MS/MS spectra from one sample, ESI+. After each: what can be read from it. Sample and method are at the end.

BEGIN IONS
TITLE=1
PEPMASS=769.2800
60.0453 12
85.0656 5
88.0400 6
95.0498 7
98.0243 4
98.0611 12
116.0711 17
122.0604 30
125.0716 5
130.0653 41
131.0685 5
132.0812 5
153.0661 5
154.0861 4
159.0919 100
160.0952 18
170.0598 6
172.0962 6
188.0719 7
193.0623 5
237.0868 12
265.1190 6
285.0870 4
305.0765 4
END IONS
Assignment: By mass alone: 132.0812 C9H10N+, 130.0653 C9H8N+, 116.0711 C5H10NO2+, 98.0611 C5H8NO+, 95.0498 C6H7O+, 88.0400 C3H6NO2+, 85.0656 C5H9O+, 60.0453 C2H6NO+. Often a marker: 130.0653 (indole methylene); isomers are possible. No confident formula. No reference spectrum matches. Retention 50.3 min.

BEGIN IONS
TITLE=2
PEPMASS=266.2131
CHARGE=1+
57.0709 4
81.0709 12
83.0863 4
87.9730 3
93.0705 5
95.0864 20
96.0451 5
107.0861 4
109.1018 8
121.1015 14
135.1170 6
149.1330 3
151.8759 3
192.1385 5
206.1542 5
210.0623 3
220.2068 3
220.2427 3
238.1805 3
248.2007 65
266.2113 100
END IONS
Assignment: By mass alone: 149.1330 C11H17+, 135.1170 C10H15+, 121.1015 C9H13+, 109.1018 C8H13+, 107.0861 C8H11+, 96.0451 C5H6NO+, 95.0864 C7H11+, 93.0705 C7H9+, 83.0863 C6H11+, 81.0709 C6H9+. No confident formula. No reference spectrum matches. Retention 52.3 min.

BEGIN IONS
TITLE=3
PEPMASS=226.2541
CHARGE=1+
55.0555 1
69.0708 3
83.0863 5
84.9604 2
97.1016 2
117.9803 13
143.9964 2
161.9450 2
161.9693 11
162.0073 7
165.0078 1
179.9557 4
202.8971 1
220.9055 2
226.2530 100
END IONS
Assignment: Tentative composition C15H32N+. The call may need more than this one scan. Retention 53.5 min.

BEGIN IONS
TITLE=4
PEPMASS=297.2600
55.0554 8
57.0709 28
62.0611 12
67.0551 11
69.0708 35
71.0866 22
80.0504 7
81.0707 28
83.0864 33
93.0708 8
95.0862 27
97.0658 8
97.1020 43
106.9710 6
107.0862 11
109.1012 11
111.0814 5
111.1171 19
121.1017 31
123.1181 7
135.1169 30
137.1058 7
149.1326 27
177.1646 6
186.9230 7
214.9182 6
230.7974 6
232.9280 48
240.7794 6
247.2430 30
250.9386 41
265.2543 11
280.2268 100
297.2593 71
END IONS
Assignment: By mass alone: 123.1181 C9H15+, 121.1017 C9H13+, 111.1171 C8H15+, 109.1012 C8H13+, 107.0862 C8H11+, 97.1020 C7H13+, 97.0658 C6H9O+, 95.0862 C7H11+, 93.0708 C7H9+, 83.0864 C6H11+, 81.0707 C6H9+, 80.0504 C5H6N+, 71.0866 C5H11+, 69.0708 C5H9+, 67.0551 C5H7+. No confident formula. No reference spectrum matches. Retention 49.9 min.

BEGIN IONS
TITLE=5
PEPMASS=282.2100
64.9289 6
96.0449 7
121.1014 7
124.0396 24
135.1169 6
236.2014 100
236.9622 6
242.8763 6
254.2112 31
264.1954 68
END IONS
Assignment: No confident formula. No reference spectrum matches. Retention 53.3 min.

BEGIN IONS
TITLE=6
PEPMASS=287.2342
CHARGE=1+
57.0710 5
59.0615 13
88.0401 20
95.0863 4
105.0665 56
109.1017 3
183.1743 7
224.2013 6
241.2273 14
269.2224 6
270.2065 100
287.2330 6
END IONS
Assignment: Likely formula C15H30N2O3 ([M+H]+, ion C15H31N2O3+). Retention 53.7 min.

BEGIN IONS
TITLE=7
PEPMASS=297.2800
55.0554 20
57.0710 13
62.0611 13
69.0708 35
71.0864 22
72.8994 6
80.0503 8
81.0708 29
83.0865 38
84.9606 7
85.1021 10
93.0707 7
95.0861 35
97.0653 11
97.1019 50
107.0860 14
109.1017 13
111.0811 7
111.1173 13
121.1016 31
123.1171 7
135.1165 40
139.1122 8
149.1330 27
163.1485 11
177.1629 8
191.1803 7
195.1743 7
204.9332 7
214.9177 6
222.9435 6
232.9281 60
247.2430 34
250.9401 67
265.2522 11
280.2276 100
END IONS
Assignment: Ion formula C19H37O2+; adduct and structure open. (p = 0.97). Retention 49.8 min.
Peaks: 55.0554 C4H7+ | 57.0710 C4H9+ | 69.0708 C5H9+ | 71.0864 C5H11+ | 81.0708 C6H9+ | 83.0865 C6H11+ | 85.1021 C6H13+ | 93.0707 C7H9+ | 95.0861 C7H11+ | 97.0653 C6H9O+ | 97.1019 C7H13+ | 107.0860 C8H11+ | 109.1017 C8H13+ | 111.0811 C7H11O+ | 111.1173 C8H15+ | 121.1016 C9H13+ | 123.1171 C9H15+ | 139.1122 C9H15O+ | 149.1330 C11H17+ | 163.1485 C12H19+ | 247.2430 C18H31+ (loss of CH6O2)

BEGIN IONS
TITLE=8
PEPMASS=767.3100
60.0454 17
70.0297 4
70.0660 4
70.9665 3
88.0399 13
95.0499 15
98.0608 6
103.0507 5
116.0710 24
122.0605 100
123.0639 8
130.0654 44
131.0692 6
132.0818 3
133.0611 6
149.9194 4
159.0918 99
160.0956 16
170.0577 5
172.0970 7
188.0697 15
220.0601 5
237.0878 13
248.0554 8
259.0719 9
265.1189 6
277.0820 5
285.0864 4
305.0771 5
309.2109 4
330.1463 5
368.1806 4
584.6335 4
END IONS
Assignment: By mass alone: 130.0654 C9H8N+, 122.0605 C7H8NO+, 116.0710 C5H10NO2+, 98.0608 C5H8NO+, 95.0499 C6H7O+, 88.0399 C3H6NO2+. Often a marker: 130.0654 (indole methylene); isomers are possible. No confident formula. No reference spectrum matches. Retention 50.2 min.

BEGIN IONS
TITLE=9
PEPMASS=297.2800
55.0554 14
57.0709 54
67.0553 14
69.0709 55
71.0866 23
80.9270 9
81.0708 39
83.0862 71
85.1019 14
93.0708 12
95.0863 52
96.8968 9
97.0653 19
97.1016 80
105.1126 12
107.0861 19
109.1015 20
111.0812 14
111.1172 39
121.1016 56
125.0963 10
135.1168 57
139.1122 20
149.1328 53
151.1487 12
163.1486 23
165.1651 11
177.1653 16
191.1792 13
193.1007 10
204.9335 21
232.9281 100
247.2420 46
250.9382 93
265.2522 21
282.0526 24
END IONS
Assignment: Ion formula C19H37O2+; adduct and structure open. Class: Fatty Acyls. (p = 1.00). Retention 52.3 min.
Peaks: 55.0554 C4H7+ | 57.0709 C4H9+ | 67.0553 C5H7+ | 69.0709 C5H9+ | 71.0866 C5H11+ | 81.0708 C6H9+ | 83.0862 C6H11+ | 85.1019 C6H13+ | 93.0708 C7H9+ | 95.0863 C7H11+ | 97.0653 C6H9O+ | 97.1016 C7H13+ | 107.0861 C8H11+ | 109.1015 C8H13+ | 111.0812 C7H11O+ | 111.1172 C8H15+ | 121.1016 C9H13+ | 125.0963 C8H13O+ | 135.1168 C10H15+ | 139.1122 C9H15O+ | 149.1328 C11H17+ | 151.1487 C11H19+ | 163.1486 C12H19+ | 165.1651 C12H21+

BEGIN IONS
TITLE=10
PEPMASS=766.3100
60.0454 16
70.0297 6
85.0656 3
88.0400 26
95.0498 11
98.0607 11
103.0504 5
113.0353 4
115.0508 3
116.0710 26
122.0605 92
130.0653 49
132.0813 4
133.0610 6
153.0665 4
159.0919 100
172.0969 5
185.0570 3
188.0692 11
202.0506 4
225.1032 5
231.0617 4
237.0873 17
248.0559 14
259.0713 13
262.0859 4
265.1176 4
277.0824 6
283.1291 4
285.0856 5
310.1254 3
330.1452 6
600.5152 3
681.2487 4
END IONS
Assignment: By mass alone: 130.0653 C9H8N+, 122.0605 C7H8NO+, 116.0710 C5H10NO2+, 98.0607 C5H8NO+, 95.0498 C6H7O+, 88.0400 C3H6NO2+, 70.0297 C3H4NO+, 60.0454 C2H6NO+. Often a marker: 130.0653 (indole methylene); isomers are possible. No confident formula. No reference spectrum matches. Retention 50.3 min.

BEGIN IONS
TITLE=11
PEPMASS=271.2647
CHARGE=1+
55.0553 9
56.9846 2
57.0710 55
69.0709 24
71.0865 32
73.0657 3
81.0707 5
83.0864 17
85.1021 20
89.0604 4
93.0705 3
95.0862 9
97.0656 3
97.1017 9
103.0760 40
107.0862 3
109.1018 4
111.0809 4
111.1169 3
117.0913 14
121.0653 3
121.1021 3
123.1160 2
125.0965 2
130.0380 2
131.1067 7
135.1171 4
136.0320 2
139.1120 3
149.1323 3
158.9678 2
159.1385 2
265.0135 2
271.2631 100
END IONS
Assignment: By mass alone: 111.1169 C8H15+, 103.0760 C5H11O2+, 97.1017 C7H13+, 89.0604 C4H9O2+, 85.1021 C6H13+, 83.0864 C6H11+, 73.0657 C4H9O+, 71.0865 C5H11+, 69.0709 C5H9+. No confident formula. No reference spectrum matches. Retention 54.3 min.

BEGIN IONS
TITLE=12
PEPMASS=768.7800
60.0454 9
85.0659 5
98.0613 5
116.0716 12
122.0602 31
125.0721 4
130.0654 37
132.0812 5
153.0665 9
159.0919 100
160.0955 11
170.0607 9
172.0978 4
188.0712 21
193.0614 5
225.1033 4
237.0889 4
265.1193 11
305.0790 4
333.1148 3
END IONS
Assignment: By mass alone: 153.0665 C7H9N2O2+, 130.0654 C9H8N+, 116.0716 C5H10NO2+, 60.0454 C2H6NO+. Often a marker: 130.0654 (indole methylene); isomers are possible. No confident formula. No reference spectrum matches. Retention 50.3 min.

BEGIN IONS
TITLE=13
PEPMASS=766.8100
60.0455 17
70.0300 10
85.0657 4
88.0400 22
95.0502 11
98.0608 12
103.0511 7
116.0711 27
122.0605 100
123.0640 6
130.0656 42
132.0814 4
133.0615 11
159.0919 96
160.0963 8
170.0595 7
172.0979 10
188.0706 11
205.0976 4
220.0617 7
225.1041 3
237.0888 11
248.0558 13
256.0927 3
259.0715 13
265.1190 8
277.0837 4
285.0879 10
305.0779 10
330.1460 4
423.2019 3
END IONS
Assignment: By mass alone: 172.0979 C8H14NO3+, 130.0656 C9H8N+, 122.0605 C7H8NO+, 116.0711 C5H10NO2+, 103.0511 C3H7N2O2+, 98.0608 C5H8NO+, 95.0502 C6H7O+, 88.0400 C3H6NO2+. Often a marker: 130.0656 (indole methylene); isomers are possible. No confident formula. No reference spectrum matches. Retention 50.2 min.

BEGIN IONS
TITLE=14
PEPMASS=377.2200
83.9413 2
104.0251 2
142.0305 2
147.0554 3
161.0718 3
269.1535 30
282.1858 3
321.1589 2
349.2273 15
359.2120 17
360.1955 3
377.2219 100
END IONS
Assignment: Tentative formulas, best first: C17H34N2O5P+ (score 0.54, explains 76%). Top candidate: [M+H]+ of C17H33N2O5P. If C17H34N2O5P+: main product ions: 360.1955 C17H31NO5P+, 359.2120 C17H32N2O4P+, 349.2273 C16H34N2O4P+, 321.1589 C13H26N2O5P+, 269.1535 C11H26O5P+, 161.0718 C9H9N2O+, 147.0554 C8H7N2O+. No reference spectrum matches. Retention 52.4 min.

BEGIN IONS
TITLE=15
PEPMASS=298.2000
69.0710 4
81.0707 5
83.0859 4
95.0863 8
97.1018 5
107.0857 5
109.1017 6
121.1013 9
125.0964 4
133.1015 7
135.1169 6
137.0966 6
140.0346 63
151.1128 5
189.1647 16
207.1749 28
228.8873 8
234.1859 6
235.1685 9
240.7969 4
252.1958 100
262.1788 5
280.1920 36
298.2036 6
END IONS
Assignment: Tentative composition C14H29NNaO4+. Another ion of the same compound would help confirm this. (p = 0.72). Retention 51.4 min.
Peaks: 81.0707 C6H9+ | 83.0859 C6H11+ | 95.0863 C7H11+ | 97.1018 C7H13+ | 107.0857 C8H11+ | 109.1017 C8H13+ | 121.1013 C9H13+ | 125.0964 C8H13O+ | 133.1015 C10H13+ | 135.1169 C10H15+ | 137.0966 C9H13O+ | 151.1128 C10H15O+ | 207.1749 C14H23O+ (loss of H6NNaO3) | 235.1685 C13H24NaO2+ (loss of CH5NO2) | 252.1958 C13H27NNaO2+ (loss of CH2O2) | 298.2036 C14H29NNaO4+ (precursor)

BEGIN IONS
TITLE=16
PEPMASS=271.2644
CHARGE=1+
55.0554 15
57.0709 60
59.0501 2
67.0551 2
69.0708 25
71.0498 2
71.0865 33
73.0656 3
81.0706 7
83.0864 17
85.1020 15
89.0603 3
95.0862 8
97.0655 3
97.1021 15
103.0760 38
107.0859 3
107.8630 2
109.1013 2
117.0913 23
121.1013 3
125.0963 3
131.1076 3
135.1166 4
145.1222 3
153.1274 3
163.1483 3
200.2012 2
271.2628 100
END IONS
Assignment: By mass alone: 103.0760 C5H11O2+, 97.1021 C7H13+, 89.0603 C4H9O2+, 85.1020 C6H13+, 83.0864 C6H11+, 71.0865 C5H11+, 69.0708 C5H9+. No confident formula. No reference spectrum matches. Retention 53.9 min.

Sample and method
Organism: Streptomyces coelicolor
Instrument: Diones UltiMate 3000
Preparation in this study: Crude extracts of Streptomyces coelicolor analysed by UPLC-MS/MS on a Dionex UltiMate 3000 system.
Project: Streptomyces data August 2019
Repository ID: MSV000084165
